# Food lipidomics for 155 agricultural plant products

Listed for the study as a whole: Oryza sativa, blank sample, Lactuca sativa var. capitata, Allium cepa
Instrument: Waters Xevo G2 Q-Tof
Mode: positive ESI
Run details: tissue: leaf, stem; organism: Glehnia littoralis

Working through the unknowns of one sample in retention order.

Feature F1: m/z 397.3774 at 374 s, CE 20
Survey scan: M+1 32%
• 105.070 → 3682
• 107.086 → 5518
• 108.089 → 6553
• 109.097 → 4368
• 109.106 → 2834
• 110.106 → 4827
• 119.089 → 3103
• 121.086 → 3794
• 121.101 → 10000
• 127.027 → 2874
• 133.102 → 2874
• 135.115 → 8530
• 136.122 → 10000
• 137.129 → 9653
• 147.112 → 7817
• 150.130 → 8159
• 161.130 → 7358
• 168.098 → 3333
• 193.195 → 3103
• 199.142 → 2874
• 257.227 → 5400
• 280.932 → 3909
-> Fragments with one fitting formula: 147.112 C6H15N2O2+, 133.102 C10H13+, 107.086 C8H11+, 105.070 C8H9+. Formula: undetermined. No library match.

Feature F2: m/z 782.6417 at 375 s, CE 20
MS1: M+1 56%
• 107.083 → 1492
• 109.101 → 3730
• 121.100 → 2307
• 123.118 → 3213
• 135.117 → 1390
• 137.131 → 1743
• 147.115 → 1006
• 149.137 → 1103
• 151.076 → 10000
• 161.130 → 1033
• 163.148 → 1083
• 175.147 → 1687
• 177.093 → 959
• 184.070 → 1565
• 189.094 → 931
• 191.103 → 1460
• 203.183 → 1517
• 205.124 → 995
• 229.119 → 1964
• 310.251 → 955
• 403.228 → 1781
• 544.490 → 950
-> Fragments with one fitting formula: 163.148 C12H19+, 135.117 C10H15+, 123.118 C9H15+, 109.101 C8H13+. Formula: undetermined. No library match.

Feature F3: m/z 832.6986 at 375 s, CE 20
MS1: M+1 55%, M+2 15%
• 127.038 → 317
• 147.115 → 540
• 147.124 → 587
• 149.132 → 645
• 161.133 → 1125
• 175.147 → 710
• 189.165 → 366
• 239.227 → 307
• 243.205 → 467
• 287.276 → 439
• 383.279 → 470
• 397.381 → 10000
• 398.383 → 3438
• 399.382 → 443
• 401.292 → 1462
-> [M+NH4]+ of C51H90O7; a weak lead is Sitoindoside I, CCCCCCCCCCCCCCCC(=O)OCC1OC(OC2CCC3(C)C(=CCC4C3CCC3(C)C(C(C)CCC(CC)C(C)C)CCC43)C2)C(O)C(O)C1O or something close to it. Class: Steroids and steroid derivatives. Confidence 0.64.
Peak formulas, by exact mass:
- 401.292: C25H39NO3+•
- 399.382: C25H51O3+
- 397.381: C29H49+
- 383.279: C22H39O5+
- 175.147: C13H19+
- 161.133: C12H17+
- 149.132: C11H17+
Ranked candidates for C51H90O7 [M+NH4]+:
- Sitoindoside I, CCCCCCCCCCCCCCCC(=O)OCC1OC(OC2CCC3(C)C(=CCC4C3CCC3(C)C(C(C)CCC(CC)C(C)C)CCC43)C2)C(O)C(O)C1O, p=0.64
- CCCCCCCCCCCCCCCC(=O)OC1C(OC2CCC3(C)C(=CCC4C3CCC3(C)C(C(C)CCC(CC)C(C)C)CCC43)C2)OC(CO)C(O)C1O, p=0.06
- CCCCCCCCCCCCCCCC(=O)OC1C(CO)OC(OC2CCC3(C)C(=CCC4C3CCC3(C)C(C(C)CCC(CC)C(C)C)CCC43)C2)C(O)C1O, p=0.05
- CCC(CCC(C)C1CCC2C3CC=C4CC(OC5OC(COC(=O)CCCCCCCCCCCCC(C)C)C(O)C(O)C5O)CCC4(C)C3CCC12C)C(C)C, p=0.05
- not listed, p=0.20

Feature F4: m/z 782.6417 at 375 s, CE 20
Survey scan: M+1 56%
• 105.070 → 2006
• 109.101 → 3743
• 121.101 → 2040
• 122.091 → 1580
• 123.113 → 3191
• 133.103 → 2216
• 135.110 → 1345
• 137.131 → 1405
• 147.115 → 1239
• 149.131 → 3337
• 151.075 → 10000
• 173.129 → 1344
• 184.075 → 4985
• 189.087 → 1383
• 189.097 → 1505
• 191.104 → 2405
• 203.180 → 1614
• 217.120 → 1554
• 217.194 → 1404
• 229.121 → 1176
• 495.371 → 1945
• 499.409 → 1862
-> Fragments with one fitting formula: 109.101 C8H13+, 105.070 C8H9+. Formula: undetermined. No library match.

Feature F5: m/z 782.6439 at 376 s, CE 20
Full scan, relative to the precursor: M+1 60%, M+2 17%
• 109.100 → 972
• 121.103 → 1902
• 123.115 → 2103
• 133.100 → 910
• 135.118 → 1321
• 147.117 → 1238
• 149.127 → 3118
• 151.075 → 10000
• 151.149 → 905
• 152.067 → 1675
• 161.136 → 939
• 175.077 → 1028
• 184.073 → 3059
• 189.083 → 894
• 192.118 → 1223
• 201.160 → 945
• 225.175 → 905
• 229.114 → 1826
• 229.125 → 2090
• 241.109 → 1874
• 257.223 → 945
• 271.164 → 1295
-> Fragments with one fitting formula: 151.149 C11H19+, 147.117 C11H15+. Formula: undetermined. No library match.

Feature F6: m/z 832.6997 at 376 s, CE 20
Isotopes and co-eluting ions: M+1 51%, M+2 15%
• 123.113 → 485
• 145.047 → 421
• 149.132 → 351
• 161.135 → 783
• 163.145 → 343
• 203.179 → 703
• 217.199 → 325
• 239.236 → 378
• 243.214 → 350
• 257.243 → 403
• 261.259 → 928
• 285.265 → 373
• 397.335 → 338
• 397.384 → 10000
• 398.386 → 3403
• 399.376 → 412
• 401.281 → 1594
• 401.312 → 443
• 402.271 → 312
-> Likely Sitoindoside I, CCCCCCCCCCCCCCCC(=O)OCC1OC(OC2CCC3(C)C(=CCC4C3CCC3(C)C(C(C)CCC(CC)C(C)C)CCC43)C2)C(O)C(O)C1O or a close isomer (C51H90O7, [M+NH4]+). Confidence 0.75.
Peak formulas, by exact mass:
- 401.281: C29H37O+
- 397.384: C29H49+
- 261.259: C19H33+
- 203.179: C15H23+
Ranked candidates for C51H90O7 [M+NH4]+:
- Sitoindoside I, CCCCCCCCCCCCCCCC(=O)OCC1OC(OC2CCC3(C)C(=CCC4C3CCC3(C)C(C(C)CCC(CC)C(C)C)CCC43)C2)C(O)C(O)C1O, p=0.43
- CCCCCCCCCCCCCCCC(=O)OCC1OC(O)C(O)C(OC2CCC3(C)C(=CCC4C3CCC3(C)C(C(C)CCC(CC)C(C)C)CCC43)C2)C1O, p=0.06
- not listed, p=0.51

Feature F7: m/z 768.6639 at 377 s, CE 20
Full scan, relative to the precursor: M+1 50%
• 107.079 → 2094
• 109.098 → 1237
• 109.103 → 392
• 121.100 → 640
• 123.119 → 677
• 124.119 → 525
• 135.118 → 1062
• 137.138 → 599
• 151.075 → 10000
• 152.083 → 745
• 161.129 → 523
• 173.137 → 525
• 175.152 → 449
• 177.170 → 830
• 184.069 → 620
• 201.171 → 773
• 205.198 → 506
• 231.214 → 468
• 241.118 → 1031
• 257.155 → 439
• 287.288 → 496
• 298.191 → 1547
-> Best ion formula, uncertain: C53H86NO2+. Confidence 0.57.
Peak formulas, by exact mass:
- 298.191: C20H26O2+•
- 151.075: C9H11O2+
- 135.118: C10H15+
Ranked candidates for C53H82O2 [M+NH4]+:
- plastoquinol-9, CC(C)=CCCC(C)=CCCC(C)=CCCC(C)=CCCC(C)=CCCC(C)=CCCC(C)=CCCC(C)=CCCC(C)=CCc1cc(O)c(C)c(C)c1O, p=0.31
- not listed, p=0.69

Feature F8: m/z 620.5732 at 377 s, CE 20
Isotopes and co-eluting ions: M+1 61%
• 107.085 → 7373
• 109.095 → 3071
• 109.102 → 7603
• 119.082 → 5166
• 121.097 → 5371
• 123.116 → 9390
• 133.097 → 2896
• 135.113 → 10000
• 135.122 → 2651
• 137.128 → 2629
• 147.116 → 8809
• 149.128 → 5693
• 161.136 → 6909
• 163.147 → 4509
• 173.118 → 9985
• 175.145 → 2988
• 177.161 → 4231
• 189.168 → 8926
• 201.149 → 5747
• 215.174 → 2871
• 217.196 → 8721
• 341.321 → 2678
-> Fragments with one fitting formula: 149.128 C6H17N2O2+, 133.097 C5H13N2O2+, 123.116 C9H15+, 109.102 C8H13+, 107.085 C8H11+. Formula: undetermined. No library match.

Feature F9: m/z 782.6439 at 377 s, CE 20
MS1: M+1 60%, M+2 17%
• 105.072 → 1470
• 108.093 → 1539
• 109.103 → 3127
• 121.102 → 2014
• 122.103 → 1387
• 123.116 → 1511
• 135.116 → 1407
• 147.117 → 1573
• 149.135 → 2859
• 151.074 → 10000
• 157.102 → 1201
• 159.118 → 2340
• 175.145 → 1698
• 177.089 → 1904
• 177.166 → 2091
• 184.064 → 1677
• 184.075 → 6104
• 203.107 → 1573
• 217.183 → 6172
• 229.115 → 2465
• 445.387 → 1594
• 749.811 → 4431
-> Fragments with one fitting formula: 147.117 C11H15+, 123.116 C9H15+. Formula: undetermined. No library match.

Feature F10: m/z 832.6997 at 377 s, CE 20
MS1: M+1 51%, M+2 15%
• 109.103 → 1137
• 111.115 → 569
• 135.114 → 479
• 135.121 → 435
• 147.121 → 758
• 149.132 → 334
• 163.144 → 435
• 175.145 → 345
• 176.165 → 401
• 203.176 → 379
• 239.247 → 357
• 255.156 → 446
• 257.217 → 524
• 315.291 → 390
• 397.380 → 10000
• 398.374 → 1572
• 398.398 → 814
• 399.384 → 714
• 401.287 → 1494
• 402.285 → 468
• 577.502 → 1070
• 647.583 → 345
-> Likely Sitoindoside I, CCCCCCCCCCCCCCCC(=O)OCC1OC(OC2CCC3(C)C(=CCC4C3CCC3(C)C(C(C)CCC(CC)C(C)C)CCC43)C2)C(O)C(O)C1O or a close isomer (C51H90O7, [M+NH4]+). Class: Steroids and steroid derivatives. Confidence 0.75.
Peak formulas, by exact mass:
- 577.502: C33H69O7+
- 402.285: C21H40NO6+
- 401.287: C22H41O6+
- 398.398: C25H52NO2+
- 397.380: C29H49+
- 176.165: C9H22NO2+
Ranked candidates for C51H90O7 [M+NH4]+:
- Sitoindoside I, CCCCCCCCCCCCCCCC(=O)OCC1OC(OC2CCC3(C)C(=CCC4C3CCC3(C)C(C(C)CCC(CC)C(C)C)CCC43)C2)C(O)C(O)C1O, p=0.32
- not listed, p=0.68

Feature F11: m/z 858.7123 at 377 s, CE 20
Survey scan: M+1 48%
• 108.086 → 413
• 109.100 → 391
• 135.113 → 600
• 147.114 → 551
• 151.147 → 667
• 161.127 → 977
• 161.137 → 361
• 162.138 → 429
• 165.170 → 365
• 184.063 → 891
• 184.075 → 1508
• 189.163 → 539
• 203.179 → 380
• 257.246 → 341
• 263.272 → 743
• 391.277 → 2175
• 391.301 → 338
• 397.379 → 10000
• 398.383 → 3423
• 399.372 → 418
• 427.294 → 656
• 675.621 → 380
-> The ion is C53H96NO7+. This scan alone may not settle the call. Some main peaks are unassigned, so the spectrum may be mixed.

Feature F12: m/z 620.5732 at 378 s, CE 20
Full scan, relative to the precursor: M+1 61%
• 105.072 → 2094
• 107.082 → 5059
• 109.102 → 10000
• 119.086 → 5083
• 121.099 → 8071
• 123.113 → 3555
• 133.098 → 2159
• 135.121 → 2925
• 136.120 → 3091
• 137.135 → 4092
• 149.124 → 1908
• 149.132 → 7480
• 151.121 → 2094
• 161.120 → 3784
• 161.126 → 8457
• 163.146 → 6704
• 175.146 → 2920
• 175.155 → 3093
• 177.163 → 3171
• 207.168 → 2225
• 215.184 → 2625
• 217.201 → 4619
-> Fragments with one fitting formula: 149.132 C11H17+, 119.086 C9H11+, 109.102 C8H13+. Formula: undetermined. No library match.

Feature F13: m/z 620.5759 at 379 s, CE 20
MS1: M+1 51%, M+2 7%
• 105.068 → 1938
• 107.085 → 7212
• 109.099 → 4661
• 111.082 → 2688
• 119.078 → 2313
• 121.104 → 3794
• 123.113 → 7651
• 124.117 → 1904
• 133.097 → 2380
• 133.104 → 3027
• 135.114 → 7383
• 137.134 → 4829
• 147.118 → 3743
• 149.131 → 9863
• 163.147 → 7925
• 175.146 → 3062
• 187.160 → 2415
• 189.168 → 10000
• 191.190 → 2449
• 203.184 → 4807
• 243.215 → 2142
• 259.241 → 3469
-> Fragments with one fitting formula: 133.097 C5H13N2O2+, 107.085 C8H11+. Formula: undetermined. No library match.

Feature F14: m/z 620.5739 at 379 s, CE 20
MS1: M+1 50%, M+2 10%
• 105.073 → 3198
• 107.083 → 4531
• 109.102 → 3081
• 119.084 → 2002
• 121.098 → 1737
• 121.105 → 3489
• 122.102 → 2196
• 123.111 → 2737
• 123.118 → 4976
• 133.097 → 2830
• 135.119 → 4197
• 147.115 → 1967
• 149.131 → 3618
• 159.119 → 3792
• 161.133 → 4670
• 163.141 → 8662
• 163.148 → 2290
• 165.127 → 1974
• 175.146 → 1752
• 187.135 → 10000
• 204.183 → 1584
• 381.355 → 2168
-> Fragments with one fitting formula: 163.148 C12H19+, 161.133 C12H17+, 109.102 C8H13+. Formula: undetermined. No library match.

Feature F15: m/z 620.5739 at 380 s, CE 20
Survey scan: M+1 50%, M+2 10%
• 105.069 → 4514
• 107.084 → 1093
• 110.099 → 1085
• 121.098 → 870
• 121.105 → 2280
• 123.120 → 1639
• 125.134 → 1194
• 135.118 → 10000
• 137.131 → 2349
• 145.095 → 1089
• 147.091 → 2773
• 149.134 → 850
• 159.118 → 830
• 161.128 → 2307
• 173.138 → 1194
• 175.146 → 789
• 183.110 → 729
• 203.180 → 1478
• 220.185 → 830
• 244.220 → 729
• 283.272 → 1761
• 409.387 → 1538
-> Fragments with one fitting formula: 173.138 C7H17N4O+, 159.118 C12H15+, 147.091 C9H11N2+, 105.069 C8H9+. Formula: undetermined. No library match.

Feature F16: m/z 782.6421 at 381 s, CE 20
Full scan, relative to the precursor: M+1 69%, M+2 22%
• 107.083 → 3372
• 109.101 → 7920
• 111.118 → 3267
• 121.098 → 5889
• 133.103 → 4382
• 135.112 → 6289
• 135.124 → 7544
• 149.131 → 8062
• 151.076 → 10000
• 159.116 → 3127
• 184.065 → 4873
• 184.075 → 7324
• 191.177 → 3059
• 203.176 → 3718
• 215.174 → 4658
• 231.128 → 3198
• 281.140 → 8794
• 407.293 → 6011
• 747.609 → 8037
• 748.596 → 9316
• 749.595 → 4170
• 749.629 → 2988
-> Mass differences fit H2O + NH3 to 747.609. Fragments with one fitting formula: 135.112 C5H15N2O2+, 111.118 C8H15+, 109.101 C8H13+. Formula: undetermined. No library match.

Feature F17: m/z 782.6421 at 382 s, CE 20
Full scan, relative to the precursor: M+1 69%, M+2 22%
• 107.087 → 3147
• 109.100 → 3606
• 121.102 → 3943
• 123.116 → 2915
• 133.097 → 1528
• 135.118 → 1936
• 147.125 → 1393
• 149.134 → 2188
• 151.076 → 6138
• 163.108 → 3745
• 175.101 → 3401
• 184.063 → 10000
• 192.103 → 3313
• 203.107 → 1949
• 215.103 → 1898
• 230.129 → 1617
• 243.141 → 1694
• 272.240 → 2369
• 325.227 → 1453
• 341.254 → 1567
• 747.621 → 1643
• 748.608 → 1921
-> Fragments with one fitting formula: 147.125 C5H15N4O+, 135.118 C10H15+, 123.116 C9H15+, 109.100 C8H13+. Formula: undetermined. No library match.

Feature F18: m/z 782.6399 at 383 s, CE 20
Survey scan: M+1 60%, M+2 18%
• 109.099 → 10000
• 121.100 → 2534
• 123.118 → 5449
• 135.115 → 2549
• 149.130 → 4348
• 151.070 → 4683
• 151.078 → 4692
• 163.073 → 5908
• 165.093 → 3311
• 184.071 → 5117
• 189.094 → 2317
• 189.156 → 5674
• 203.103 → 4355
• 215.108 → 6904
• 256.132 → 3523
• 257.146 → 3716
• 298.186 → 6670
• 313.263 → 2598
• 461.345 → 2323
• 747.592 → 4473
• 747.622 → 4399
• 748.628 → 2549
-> Formula: undetermined. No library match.

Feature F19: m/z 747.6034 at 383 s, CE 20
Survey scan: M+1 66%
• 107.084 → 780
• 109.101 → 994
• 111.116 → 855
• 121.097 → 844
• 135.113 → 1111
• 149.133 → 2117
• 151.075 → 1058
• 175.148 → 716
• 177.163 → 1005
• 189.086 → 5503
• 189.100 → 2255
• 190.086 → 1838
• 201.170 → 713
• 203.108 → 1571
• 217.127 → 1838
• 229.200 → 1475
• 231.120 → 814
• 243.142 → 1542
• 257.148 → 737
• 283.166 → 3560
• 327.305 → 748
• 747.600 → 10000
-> Fragments with one fitting formula: 111.116 C8H15+, 109.101 C8H13+. Formula: undetermined. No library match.

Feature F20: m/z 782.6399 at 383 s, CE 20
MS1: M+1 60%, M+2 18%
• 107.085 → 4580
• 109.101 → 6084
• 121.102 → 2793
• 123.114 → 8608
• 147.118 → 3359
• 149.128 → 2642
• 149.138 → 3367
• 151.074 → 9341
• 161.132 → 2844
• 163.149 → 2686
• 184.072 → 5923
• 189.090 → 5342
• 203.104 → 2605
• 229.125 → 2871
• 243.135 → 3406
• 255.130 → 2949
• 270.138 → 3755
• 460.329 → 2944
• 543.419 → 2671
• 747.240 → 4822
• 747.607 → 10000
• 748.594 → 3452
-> Mass differences fit H2O + NH3 to 747.607. Fragments with one fitting formula: 163.149 C12H19+, 161.132 C12H17+, 149.128 C6H17N2O2+, 147.118 C11H15+, 109.101 C8H13+, 107.085 C8H11+. Formula: undetermined. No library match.

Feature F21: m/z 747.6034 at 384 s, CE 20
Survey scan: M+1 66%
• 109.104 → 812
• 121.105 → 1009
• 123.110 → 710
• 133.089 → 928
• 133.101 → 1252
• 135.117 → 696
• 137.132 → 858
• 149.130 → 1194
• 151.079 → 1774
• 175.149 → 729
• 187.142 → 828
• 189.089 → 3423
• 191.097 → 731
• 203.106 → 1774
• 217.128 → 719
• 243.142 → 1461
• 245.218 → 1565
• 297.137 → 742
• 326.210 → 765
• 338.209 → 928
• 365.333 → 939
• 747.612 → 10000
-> Fragments with one fitting formula: 137.132 C10H17+, 135.117 C10H15+, 133.101 C10H13+. Formula: undetermined. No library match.

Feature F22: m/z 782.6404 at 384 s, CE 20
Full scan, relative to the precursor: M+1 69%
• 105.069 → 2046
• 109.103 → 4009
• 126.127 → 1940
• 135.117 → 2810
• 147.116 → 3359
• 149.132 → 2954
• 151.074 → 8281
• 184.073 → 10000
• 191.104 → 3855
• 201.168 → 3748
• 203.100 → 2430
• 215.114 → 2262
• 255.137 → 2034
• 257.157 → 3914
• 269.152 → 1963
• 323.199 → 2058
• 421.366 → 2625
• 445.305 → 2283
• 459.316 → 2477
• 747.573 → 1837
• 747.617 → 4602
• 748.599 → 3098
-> Fragments with one fitting formula: 149.132 C11H17+, 135.117 C10H15+, 126.127 C8H16N+. Formula: undetermined. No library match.
